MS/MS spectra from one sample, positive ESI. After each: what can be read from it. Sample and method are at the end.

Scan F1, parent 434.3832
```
• 59.0612 / 8
• 70.0659 / 11 <C4H8N+>
• 119.0859 / 25 <C9H11+>
• 120.0892 / 12
• 135.0811 / 6 <C9H11O+>
• 136.0841 / 5
• 284.2947 / 16 <C18H38NO+>
• 328.3212 / 29 <C20H42NO2+>
• 372.3472 / 11 <C22H46NO3+ (C2H6O2 lost)>
• 434.3845 / 100 <precursor>
```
Tentative composition C24H52NO5+. Estimated probability 0.68. It comes off at 2.9 min.
Possible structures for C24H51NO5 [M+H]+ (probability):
CCCCCCCCCCCCCCN(CCOCCO)CCOCCOCCO (in silico) (22%)
not listed (78%)

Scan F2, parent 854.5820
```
• 71.0864 / 29 <C5H11+>
• 87.0447 / 33 <C4H7O2+>
• 89.0604 / 100 <C4H9O2+>
• 91.9306 / 19
• 133.0863 / 47 <C6H13O3+>
• 163.1123 / 10 <C11H15O+>
• 177.1126 / 12 <C8H17O4+>
• 247.2057 / 16 <C17H27O+>
• 291.2318 / 11 <C19H31O2+>
• 854.5828 / 42 <precursor>
```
Tentatively CCCCCCCCCc1ccc(OCCOCCOCCOCCOCCOCCOCCOCCOCCOCCOCCOCCOCCOCCO)cc1 or a related isomer (C43H80O15, [M+NH4]+). Estimated probability 0.52. It comes off at 2.9 min.
Possible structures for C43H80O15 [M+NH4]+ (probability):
CCCCCCCCCc1ccc(OCCOCCOCCOCCOCCOCCOCCOCCOCCOCCOCCOCCOCCOCCO)cc1 (33%)
CCC(C)CCC(CC)c1ccc(OCCOCCOCCOCCOCCOCCOCCOCCOCCOCCOCCOCCOCCOCCO)cc1 (6%)
CCCCCCC(C)(C)c1ccc(OCCOCCOCCOCCOCCOCCOCCOCCOCCOCCOCCOCCOCCOCCO)cc1 (4%)
not listed (57%)

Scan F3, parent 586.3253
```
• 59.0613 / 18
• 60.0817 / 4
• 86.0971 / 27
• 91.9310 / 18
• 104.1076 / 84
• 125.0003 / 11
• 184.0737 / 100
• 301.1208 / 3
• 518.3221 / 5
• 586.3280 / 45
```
Small ions: 104.1076 C5H14NO+, 86.0971 C5H12N+, 59.0613 C2H7N2+. Commonly read as 104.1076 (choline), though other structures fit. It comes off at 3.0 min.

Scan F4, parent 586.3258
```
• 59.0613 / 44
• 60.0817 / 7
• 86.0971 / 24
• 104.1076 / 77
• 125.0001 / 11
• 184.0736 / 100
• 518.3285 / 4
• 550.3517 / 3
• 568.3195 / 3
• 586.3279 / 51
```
Small ions: 104.1076 C5H14NO+, 86.0971 C5H12N+, 60.0817 C3H10N+, 59.0613 C2H7N2+. Commonly read as 104.1076 (choline), though other structures fit. It comes off at 2.8 min.

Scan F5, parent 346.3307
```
• 57.0708 / 2 <C4H9+>
• 70.0659 / 5 <C4H8N+>
• 71.0863 / 2 <C5H11+>
• 88.0764 / 14 <C4H10NO+>
• 102.0920 / 8 <C5H12NO+>
• 229.0991 / 1
• 284.2952 / 38 <C18H38NO+ (C2H6O2 lost)>
• 285.2978 / 4
• 328.3216 / 3 <C20H42NO2+ (H2O lost)>
• 346.3319 / 100 <precursor>
```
Tentatively 2-[2-(2-hydroxyethoxy)ethyl-tetradecylamino]ethanol, CCCCCCCCCCCCCCN(CCO)CCOCCO or a related isomer (C20H43NO3, [M+H]+). Estimated probability 0.54. It comes off at 3.0 min.
Possible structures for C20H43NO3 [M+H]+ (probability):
2-[2-(2-hydroxyethoxy)ethyl-tetradecylamino]ethanol, CCCCCCCCCCCCCCN(CCO)CCOCCO (54%)
not listed (46%)

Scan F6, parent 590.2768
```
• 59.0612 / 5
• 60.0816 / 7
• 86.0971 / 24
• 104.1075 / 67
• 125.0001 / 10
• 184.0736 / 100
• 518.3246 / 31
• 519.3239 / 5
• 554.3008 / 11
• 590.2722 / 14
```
Losses from the precursor: HCl to 554.3008. Small ions: 104.1075 C5H14NO+, 86.0971 C5H12N+, 60.0816 C3H10N+. Commonly read as 104.1075 (choline), though other structures fit. It comes off at 2.9 min.

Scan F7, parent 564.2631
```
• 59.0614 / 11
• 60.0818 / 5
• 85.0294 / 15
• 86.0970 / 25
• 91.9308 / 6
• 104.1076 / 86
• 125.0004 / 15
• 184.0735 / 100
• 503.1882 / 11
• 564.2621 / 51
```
Small ions: 104.1076 C5H14NO+, 86.0970 C5H12N+, 85.0294 C4H5O2+, 59.0614 C2H7N2+. Commonly read as 104.1076 (choline), though other structures fit. It comes off at 3.0 min.

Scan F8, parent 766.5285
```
• 57.0708 / 11 <C4H9+>
• 71.0862 / 44 <C5H11+>
• 87.0447 / 36 <C4H7O2+>
• 89.0604 / 100 <C4H9O2+>
• 121.0653 / 14 <C8H9O+>
• 133.0859 / 43 <C6H13O3+>
• 247.2053 / 29 <C17H27O+>
• 291.2332 / 13 <C19H31O2+>
• 749.4979 / 11
• 766.5312 / 54 <precursor>
```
Tentatively CCCCCCCCCc1ccc(OCCOCCOCCOCCOCCOCCOCCOCCOCCOCCOCCOCCO)cc1 or a related isomer (C39H72O13, [M+NH4]+). Estimated probability 0.53. It comes off at 3.0 min.
Possible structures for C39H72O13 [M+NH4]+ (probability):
CCCCCCCCCc1ccc(OCCOCCOCCOCCOCCOCCOCCOCCOCCOCCOCCOCCO)cc1 (34%)
CCCCCCC(C)(C)c1ccc(OCCOCCOCCOCCOCCOCCOCCOCCOCCOCCOCCOCCO)cc1 (10%)
CCC(C)CCC(CC)c1ccc(OCCOCCOCCOCCOCCOCCOCCOCCOCCOCCOCCOCCO)cc1 (6%)
CCCCC(CCCC)c1ccc(OCCOCCOCCOCCOCCOCCOCCOCCOCCOCCOCCOCCO)cc1 (3%)
not listed (47%)

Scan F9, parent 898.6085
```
• 71.0863 / 36 <C5H11+>
• 87.0447 / 36 <C4H7O2+>
• 89.0604 / 100 <C4H9O2+>
• 91.9290 / 32
• 121.0652 / 13 <C8H9O+>
• 133.0867 / 39 <C6H13O3+>
• 177.1116 / 9
• 247.2065 / 24 <C17H27O+>
• 291.2307 / 13
• 898.6125 / 39 <precursor>
```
Tentatively CCCCCCCCCc1ccc(OCCOCCOCCOCCOCCOCCOCCOCCOCCOCCOCCOCCOCCOCCOCCO)cc1 or a related isomer (C45H84O16, [M+NH4]+). Likely class: Phenol ethers. Estimated probability 0.52. It comes off at 2.9 min.
Possible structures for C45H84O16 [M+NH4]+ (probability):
CCCCCCCCCc1ccc(OCCOCCOCCOCCOCCOCCOCCOCCOCCOCCOCCOCCOCCOCCOCCO)cc1 (38%)
CCCCCCCCCc1ccccc1OCCOCCOCCOCCOCCOCCOCCOCCOCCOCCOCCOCCOCCOCCOCCO (6%)
CCC(C)CCC(CC)c1ccc(OCCOCCOCCOCCOCCOCCOCCOCCOCCOCCOCCOCCOCCOCCOCCO)cc1 (4%)
CCCCCCC(C)(C)c1ccc(OCCOCCOCCOCCOCCOCCOCCOCCOCCOCCOCCOCCOCCOCCOCCO)cc1 (4%)
CCCCCC(C)(CC)c1ccc(OCCOCCOCCOCCOCCOCCOCCOCCOCCOCCOCCOCCOCCOCCOCCO)cc1 (3%)
not listed (45%)

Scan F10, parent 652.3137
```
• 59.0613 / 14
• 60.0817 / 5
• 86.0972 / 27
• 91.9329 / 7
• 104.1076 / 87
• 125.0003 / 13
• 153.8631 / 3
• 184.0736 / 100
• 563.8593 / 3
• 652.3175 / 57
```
Small ions: 104.1076 C5H14NO+, 86.0972 C5H12N+, 60.0817 C3H10N+, 59.0613 C2H7N2+. Commonly read as 104.1076 (choline), though other structures fit. It comes off at 2.8 min.

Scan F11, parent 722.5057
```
• 57.0707 / 18 <C4H9+>
• 59.0612 / 20
• 71.0863 / 32 <C5H11+>
• 87.0446 / 20 <C4H7O2+>
• 89.0604 / 100 <C4H9O2+>
• 133.0864 / 55 <C6H13O3+>
• 247.2054 / 22 <C17H27O+>
• 291.2324 / 23 <C19H31O2+>
• 705.4835 / 34 <C37H69O12+ (NH3 lost)>
• 722.5037 / 60 <precursor>
```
Tentatively CCCCCCCCCc1ccc(OCCOCCOCCOCCOCCOCCOCCOCCOCCOCCOCCO)cc1 or a related isomer (C37H68O12, [M+NH4]+). Likely class: Phenol ethers. Estimated probability 0.53. It comes off at 3.0 min.
Possible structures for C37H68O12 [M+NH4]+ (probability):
CCCCCCCCCc1ccc(OCCOCCOCCOCCOCCOCCOCCOCCOCCOCCOCCO)cc1 (35%)
CCCCCCC(C)(C)c1ccc(OCCOCCOCCOCCOCCOCCOCCOCCOCCOCCOCCO)cc1 (11%)
CCC(C)CCC(CC)c1ccc(OCCOCCOCCOCCOCCOCCOCCOCCOCCOCCOCCO)cc1 (7%)
not listed (47%)

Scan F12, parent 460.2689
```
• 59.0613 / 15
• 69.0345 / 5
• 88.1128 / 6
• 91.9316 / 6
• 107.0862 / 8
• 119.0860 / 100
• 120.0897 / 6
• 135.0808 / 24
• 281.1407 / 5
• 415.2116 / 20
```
Losses from the precursor: C2H7N to 415.2116. Small ions: 119.0860 C9H11+, 107.0862 C8H11+, 88.1128 C5H14N+, 59.0613 C2H7N2+. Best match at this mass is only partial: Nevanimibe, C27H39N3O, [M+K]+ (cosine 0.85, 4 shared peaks). It comes off at 2.9 min.

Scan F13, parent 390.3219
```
• 69.0707 / 15 <C5H9+>
• 71.0863 / 25 <C5H11+>
• 83.0862 / 17 <C6H11+>
• 95.0862 / 14 <C7H11+>
• 97.1018 / 18 <C7H13+>
• 149.0235 / 100
• 167.0342 / 13
• 299.2584 / 24 <C18H35O3+ (C3H9NO2 lost)>
• 355.2845 / 95 <C21H39O4+ (H2O + NH3 lost)>
• 356.2876 / 13
```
C21H44NO5+; most likely C21H40O5 as [M+NH4]+. No structure assigned. Estimated probability 0.99. It comes off at 3.0 min.

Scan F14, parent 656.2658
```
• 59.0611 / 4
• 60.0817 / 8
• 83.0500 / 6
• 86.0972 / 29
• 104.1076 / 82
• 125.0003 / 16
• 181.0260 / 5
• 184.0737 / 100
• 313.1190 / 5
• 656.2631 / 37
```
Small ions: 104.1076 C5H14NO+, 86.0972 C5H12N+, 60.0817 C3H10N+. Commonly read as 104.1076 (choline), though other structures fit. It comes off at 3.0 min.

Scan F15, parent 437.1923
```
• 57.0707 / 6 <C4H9+>
• 59.0613 / 4
• 71.0863 / 12 <C5H11+>
• 85.1019 / 4 <C6H13+>
• 89.0604 / 12
• 91.9320 / 10
• 102.1285 / 3
• 121.0650 / 4 <C8H9O+>
• 149.0235 / 4 <C8H5O3+>
• 437.1939 / 100 <precursor>
```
Tentative composition C24H30NaO6+. Estimated probability 0.66. It comes off at 3.0 min.
Possible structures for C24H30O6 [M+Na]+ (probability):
Eplerenone, COC(=O)C1CC2=CC(=O)CCC2(C)C23OC2CC2(C)C(CCC24CCC(=O)O4)C13 (23%)
CC(=O)OCC(=O)C1(O)C(C)CC2C3CCC4=CC(=O)C=CC4(C)C3C(=O)CC21C (4%)
not listed (73%)

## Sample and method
Organism or sample type: Homo sapiens
Acquired on: Q-Exactive
Preparation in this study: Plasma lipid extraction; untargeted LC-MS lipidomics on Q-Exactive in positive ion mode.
Run details: method: positive mode LC-MS, Q-Exactive; material: plasma; clinical group: early-stage lung cancer
Title: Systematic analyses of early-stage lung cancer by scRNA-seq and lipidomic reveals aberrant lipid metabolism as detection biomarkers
